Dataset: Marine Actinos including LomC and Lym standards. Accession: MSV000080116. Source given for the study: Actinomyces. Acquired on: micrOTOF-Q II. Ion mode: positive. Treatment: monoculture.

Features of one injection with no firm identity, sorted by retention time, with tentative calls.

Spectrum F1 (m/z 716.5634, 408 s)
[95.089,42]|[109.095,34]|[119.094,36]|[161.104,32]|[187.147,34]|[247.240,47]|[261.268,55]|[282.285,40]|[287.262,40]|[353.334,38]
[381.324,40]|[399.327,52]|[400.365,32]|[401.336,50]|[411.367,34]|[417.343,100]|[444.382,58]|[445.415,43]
Unassigned.

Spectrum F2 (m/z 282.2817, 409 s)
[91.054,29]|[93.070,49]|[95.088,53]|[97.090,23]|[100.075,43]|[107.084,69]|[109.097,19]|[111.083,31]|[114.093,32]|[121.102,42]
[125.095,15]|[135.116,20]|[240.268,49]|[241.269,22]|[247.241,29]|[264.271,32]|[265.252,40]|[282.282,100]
Tentative composition C18H36NO+.
Fragment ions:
  282.282: precursor
  265.252: C18H33O+ (loss of NH3)
  264.271: C18H34N+ (loss of H2O)
  247.241: C18H31+ (loss of H2O + NH3)
  240.268: C16H34N+ (loss of C2H2O)
  135.116: C10H15+ (loss of C8H21NO)
  125.095: C8H13O+ (loss of C10H23N)
  121.102: C9H13+ (loss of C9H23NO)
  107.084: C8H11+ (loss of C10H25NO)
  100.075: C5H10NO+ (loss of C13H26)
  95.088: C7H11+ (loss of C11H25NO)
  93.070: C7H9+ (loss of C11H27NO)
  91.054: C7H7+ (loss of C11H29NO)

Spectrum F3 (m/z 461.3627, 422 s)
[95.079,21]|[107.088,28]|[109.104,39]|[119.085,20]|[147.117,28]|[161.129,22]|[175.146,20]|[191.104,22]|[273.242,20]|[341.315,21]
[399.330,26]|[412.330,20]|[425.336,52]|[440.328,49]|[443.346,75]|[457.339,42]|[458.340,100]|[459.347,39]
Tentative composition C29H49O4+. A better scan would help confirm this.

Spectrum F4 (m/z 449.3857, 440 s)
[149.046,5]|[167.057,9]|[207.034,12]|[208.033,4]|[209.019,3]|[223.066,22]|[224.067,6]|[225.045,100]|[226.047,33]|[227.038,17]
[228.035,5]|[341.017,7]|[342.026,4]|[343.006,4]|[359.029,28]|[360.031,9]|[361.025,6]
Likely siloxane background ion.

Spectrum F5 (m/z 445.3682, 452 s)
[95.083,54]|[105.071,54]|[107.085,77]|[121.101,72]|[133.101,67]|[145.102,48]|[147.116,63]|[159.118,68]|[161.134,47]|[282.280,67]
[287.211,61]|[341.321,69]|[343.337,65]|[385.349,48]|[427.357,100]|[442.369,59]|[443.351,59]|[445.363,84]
Tentative composition C29H49O3+.
Fragment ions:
  445.363: precursor
  427.357: C29H47O2+ (loss of H2O)
  385.349: C27H45O+ (loss of C2H4O2)
  343.337: C25H43+ (loss of C4H6O3)
  341.321: C25H41+ (loss of C4H8O3)
  161.134: C12H17+
  159.118: C12H15+
  147.116: C11H15+
  145.102: C11H13+
  133.101: C10H13+
  121.101: C9H13+
  107.085: C8H11+
  105.071: C8H9+

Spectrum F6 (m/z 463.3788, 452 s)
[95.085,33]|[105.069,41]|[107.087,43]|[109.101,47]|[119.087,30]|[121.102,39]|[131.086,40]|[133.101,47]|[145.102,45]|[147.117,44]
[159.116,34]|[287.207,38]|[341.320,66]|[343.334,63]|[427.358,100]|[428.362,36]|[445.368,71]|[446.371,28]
Ion C29H51O4+, likely [M+H]+ of C29H50O4; structure open.
Candidates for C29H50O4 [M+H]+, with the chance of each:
  CCC(CCC(C)C1CCC2C3COC(=O)C4CC(O)C(O)CC4(C)C3CCC12C)C(C)C 10%
  other 90%
Fragment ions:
  445.368: C29H49O3+ (loss of H2O)
  427.358: C29H47O2+ (loss of 2 H2O)
  343.334: C25H43+ (loss of C4H8O4)
  341.320: C25H41+ (loss of C4H10O4)
  159.116: C12H15+
  147.117: C11H15+
  145.102: C11H13+
  133.101: C10H13+
  131.086: C10H11+
  121.102: C9H13+
  119.087: C9H11+
  109.101: C8H13+
  107.087: C8H11+
  105.069: C8H9+
  95.085: C7H11+

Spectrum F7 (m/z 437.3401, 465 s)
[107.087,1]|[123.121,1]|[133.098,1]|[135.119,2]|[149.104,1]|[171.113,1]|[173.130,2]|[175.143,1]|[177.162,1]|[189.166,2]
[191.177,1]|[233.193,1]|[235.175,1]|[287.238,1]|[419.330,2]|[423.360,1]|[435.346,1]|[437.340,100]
Tentative composition C30H45O2+. The call may need more than this one scan.

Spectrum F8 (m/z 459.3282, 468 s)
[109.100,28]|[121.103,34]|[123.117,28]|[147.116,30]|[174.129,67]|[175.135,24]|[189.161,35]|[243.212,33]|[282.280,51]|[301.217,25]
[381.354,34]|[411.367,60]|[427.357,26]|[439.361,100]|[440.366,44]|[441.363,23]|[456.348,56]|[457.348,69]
Not annotated.
